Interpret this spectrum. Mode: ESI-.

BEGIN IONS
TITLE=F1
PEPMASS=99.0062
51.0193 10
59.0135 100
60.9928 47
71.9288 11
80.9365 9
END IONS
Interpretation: Likely salt cluster ion: C2H4O3Na-. A better scan would help confirm this. RT = 8.4 min CE 35.

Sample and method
Source: Vibrio cholerae
MS platform: Thermo Fusion Orbitrap
Study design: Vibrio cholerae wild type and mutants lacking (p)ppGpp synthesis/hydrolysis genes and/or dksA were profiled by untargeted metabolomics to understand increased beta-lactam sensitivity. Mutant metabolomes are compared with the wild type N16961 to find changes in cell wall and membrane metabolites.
Sample metadata: method: hilic neg; material: bacterial cells; strain: N16961 background; sample source: Bacterial origin; factor: mutanat
Study: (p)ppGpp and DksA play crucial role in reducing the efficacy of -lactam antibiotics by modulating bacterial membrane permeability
